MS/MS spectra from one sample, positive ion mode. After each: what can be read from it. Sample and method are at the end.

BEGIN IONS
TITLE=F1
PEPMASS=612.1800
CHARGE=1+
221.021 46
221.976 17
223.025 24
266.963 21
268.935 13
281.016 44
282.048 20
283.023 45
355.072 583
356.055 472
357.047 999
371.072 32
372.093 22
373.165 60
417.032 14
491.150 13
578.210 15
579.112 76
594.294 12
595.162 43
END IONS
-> Likely siloxane background ion. Confidence 0.95. RT = 57.3 min

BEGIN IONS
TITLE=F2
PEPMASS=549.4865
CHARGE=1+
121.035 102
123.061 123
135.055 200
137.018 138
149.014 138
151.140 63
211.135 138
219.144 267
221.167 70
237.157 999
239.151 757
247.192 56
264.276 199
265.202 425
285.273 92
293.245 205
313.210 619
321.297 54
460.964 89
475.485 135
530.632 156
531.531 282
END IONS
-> Composition C35H65O4+; not identified further. A better scan would help confirm this. RT = 57.5 min

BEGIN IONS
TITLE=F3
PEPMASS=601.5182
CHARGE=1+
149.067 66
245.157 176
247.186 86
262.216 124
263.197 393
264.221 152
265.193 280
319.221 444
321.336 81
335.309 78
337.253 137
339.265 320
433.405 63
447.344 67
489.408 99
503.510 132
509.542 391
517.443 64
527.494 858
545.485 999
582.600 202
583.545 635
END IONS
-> Best ion formula, uncertain: C39H69O4+. A better scan would help confirm this. Much of the strong signal is not assigned to this ion. RT = 58.4 min

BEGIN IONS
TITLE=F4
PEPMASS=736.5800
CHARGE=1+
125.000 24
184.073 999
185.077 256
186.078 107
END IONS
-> A weak lead: PC O-32:0;O, C40H82NO8P, [M+H]+. Confidence 0.83. RT = 56.7 min.
Assigned peaks: m/z 184.073 C5H15NO4P+

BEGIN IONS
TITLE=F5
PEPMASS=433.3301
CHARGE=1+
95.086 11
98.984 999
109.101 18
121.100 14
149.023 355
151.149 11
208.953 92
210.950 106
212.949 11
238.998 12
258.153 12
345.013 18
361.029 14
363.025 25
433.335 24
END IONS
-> Best ion formula, uncertain: C27H45O4+. Much of the strong signal is not assigned to this ion. RT = 58.6 min

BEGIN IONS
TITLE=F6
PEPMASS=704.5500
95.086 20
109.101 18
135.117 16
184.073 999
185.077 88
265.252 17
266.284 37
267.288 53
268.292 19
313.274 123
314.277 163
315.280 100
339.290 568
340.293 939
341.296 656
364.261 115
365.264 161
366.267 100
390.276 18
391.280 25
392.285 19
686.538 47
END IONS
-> A weak lead: PE O-34:2, C39H76NO7P, [M+H]+. The selected precursor is its M+2 isotope peak. Confidence 0.67. RT = 57.0 min

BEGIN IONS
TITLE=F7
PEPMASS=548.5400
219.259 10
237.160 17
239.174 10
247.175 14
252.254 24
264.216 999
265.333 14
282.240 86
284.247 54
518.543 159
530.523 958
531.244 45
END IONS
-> Composition C36H70NO2+; not identified further. A better scan would help confirm this. RT = 57.7 min

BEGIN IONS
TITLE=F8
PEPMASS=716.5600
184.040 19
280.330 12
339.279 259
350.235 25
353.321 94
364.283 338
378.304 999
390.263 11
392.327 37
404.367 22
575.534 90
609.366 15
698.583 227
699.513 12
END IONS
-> Composition C40H79NO7P+; not identified further. Likely class: Glycerophospholipids. A better scan would help confirm this. Confidence 0.97. RT = 58.5 min.
Assigned peaks: m/z 353.321 C26H41+

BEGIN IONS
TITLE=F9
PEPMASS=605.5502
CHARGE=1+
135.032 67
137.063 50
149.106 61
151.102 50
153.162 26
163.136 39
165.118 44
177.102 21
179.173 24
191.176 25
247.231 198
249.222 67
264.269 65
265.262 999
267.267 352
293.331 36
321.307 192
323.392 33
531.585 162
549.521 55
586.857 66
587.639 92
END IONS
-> Composition C39H73O4+; not identified further. A better scan would help confirm this. RT = 58.2 min

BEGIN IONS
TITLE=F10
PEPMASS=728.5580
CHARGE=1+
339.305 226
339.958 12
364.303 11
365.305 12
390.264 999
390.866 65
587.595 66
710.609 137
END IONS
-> Composition C41H79NO7P+; not identified further. Likely class: Glycerophospholipids. A better scan would help confirm this. Confidence 0.93. RT = 57.3 min.
Assigned peaks: m/z 339.305 C25H39+ | m/z 390.264 C23H36NO4+

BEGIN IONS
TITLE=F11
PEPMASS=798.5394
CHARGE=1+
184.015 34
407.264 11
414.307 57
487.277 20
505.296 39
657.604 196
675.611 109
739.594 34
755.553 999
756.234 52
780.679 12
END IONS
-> Composition C45H78NNaO7P+; not identified further. A better scan would help confirm this. Much of the strong signal is not assigned to this ion. RT = 56.8 min

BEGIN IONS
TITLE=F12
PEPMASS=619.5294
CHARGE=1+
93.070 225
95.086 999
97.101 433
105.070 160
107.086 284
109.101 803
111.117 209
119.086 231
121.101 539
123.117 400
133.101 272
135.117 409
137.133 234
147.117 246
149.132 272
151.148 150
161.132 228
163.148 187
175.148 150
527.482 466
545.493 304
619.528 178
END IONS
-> Ion C39H71O5+, likely [M+H]+ of C39H70O5; structure open. Confidence 0.82. RT = 58.4 min.
Assigned peaks: m/z 93.070 C7H9+ | m/z 95.086 C7H11+ | m/z 97.101 C7H13+ | m/z 105.070 C8H9+ | m/z 107.086 C8H11+ | m/z 109.101 C8H13+ | m/z 111.117 C8H15+ | m/z 119.086 C9H11+ | m/z 121.101 C9H13+ | m/z 123.117 C9H15+ | m/z 133.101 C10H13+ | m/z 135.117 C10H15+ | m/z 137.133 C10H17+ | m/z 147.117 C11H15+ | m/z 149.132 C11H17+ | m/z 151.148 C11H19+ | m/z 161.132 C12H17+ | m/z 163.148 C12H19+ | m/z 175.148 C13H19+ | m/z 527.482 C36H63O2+ (C3H8O3 lost) | m/z 545.493 C36H65O3+ (C3H6O2 lost) | m/z 619.528 C39H71O5+ precursor

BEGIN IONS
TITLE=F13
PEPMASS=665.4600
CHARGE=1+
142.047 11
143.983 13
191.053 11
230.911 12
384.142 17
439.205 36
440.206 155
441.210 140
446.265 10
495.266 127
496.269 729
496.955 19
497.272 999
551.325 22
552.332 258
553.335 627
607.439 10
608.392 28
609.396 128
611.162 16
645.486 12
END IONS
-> Best ion formula, uncertain: C42H64O4P+. The selected precursor is its M+2 isotope peak. RT = 57.5 min

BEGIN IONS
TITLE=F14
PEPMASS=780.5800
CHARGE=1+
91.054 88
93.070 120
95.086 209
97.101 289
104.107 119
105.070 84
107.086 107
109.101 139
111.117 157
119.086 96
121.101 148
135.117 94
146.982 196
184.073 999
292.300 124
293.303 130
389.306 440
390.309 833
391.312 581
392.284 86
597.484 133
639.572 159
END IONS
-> Fragments with one fitting formula: 135.117 C10H15+, 121.101 C9H13+, 119.086 C9H11+, 111.117 C8H15+, 109.101 C8H13+, 107.086 C8H11+, 105.070 C8H9+, 104.107 C5H14NO+, 97.101 C7H13+, 95.086 C7H11+, 93.070 C7H9+, 91.054 C7H7+. RT = 57.2 min

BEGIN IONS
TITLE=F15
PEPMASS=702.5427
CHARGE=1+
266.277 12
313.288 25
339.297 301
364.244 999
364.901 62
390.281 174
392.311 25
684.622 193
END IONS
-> Composition C39H77NO7P+; not identified further. A better scan would help confirm this. RT = 58.2 min

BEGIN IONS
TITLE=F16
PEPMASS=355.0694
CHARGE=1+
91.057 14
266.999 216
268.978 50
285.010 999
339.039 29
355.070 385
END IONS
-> Likely siloxane background ion. Confidence 0.95. RT = 57.4 min

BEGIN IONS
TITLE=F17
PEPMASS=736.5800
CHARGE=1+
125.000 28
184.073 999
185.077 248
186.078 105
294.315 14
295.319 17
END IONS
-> A weak lead: PC O-32:0;O, C40H82NO8P, [M+H]+. Confidence 0.83. RT = 57.8 min.
Assigned peaks: m/z 184.073 C5H15NO4P+

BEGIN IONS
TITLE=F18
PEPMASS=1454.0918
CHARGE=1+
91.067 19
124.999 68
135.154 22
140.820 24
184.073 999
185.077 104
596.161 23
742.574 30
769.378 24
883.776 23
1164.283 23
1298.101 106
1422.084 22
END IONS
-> Best ion formula, uncertain: C80H156N2NaO14P2+. RT = 57.2 min

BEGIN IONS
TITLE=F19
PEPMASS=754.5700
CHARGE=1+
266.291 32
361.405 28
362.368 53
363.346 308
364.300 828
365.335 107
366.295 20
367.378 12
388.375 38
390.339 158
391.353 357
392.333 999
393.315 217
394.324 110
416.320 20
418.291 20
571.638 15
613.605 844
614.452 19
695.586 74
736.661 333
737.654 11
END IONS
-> Best ion formula, uncertain: C43H81NO7P+. A better scan would help confirm this. Confidence 0.65. RT = 58.7 min.
Assigned peaks: m/z 392.333 C28H42N+

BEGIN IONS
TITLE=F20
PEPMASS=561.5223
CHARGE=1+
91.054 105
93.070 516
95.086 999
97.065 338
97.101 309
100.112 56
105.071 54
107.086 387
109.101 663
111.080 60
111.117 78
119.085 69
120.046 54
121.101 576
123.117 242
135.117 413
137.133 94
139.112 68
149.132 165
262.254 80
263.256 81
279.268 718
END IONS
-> Ion C37H69O3+, likely [M+H]+ of C37H68O3; structure open. Confidence 0.80. RT = 57.1 min.
Assigned peaks: m/z 91.054 C7H7+ | m/z 93.070 C7H9+ | m/z 95.086 C7H11+ | m/z 97.065 C6H9O+ | m/z 97.101 C7H13+ | m/z 107.086 C8H11+ | m/z 109.101 C8H13+ | m/z 111.080 C7H11O+ | m/z 111.117 C8H15+ | m/z 119.085 C9H11+ | m/z 121.101 C9H13+ | m/z 123.117 C9H15+ | m/z 135.117 C10H15+ | m/z 137.133 C10H17+ | m/z 139.112 C9H15O+ | m/z 149.132 C11H17+ | m/z 279.268 C19H35O+

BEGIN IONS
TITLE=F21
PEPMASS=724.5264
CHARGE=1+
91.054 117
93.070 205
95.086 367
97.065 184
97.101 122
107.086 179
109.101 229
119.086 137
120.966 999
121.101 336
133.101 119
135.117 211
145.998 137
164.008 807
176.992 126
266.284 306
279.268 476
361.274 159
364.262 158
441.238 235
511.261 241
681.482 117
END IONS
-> Composition C39H76NNaO7P+; not identified further. Likely class: Glycerophospholipids. Confidence 0.95. RT = 57.0 min.
Assigned peaks: m/z 91.054 C7H7+ | m/z 93.070 C7H9+ | m/z 95.086 C7H11+ | m/z 97.065 C6H9O+ | m/z 97.101 C7H13+ | m/z 107.086 C8H11+ | m/z 109.101 C8H13+ | m/z 119.086 C9H11+ | m/z 121.101 C9H13+ | m/z 133.101 C10H13+ | m/z 135.117 C10H15+ | m/z 145.998 C2H6NNaO3P+ | m/z 164.008 C2H8NNaO4P+ | m/z 176.992 C3H7NaO5P+ | m/z 266.284 C18H36N+ | m/z 279.268 C19H35O+ | m/z 361.274 C23H37O3+ | m/z 441.238 C21H39NaO6P+ | m/z 681.482 C37H71NaO7P+ (C2H5N lost)

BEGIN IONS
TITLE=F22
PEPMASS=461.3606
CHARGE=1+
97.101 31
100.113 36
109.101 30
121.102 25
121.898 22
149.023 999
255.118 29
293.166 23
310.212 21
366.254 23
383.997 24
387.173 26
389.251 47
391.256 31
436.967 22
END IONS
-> Ion C29H49O4+, likely [M+H]+ of C29H48O4; structure open. Likely class: Benzene and substituted derivatives. Confidence 0.78. RT = 58.1 min.
Assigned peaks: m/z 149.023 C8H5O3+
Chance of each structure for C29H48O4 [M+H]+: 1-O-decyl 2-O-undecyl benzene-1,2-dicarboxylate, CCCCCCCCCCCOC(=O)c1ccccc1C(=O)OCCCCCCCCCC, p=0.20 | 2-henicosoxycarbonylbenzoic acid, CCCCCCCCCCCCCCCCCCCCCOC(=O)c1ccccc1C(=O)O, p=0.07 | other, p=0.73

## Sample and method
Organism or sample type: Mus musculus
MS platform: LTQ Orbitrap Velos
Study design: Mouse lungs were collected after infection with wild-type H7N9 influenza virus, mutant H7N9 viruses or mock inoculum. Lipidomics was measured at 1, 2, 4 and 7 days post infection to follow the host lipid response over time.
Run details: time: 1 days; material: lung; method: lipidomics LC-MS/MS positive mode, LTQ Orbitrap Velos
Project: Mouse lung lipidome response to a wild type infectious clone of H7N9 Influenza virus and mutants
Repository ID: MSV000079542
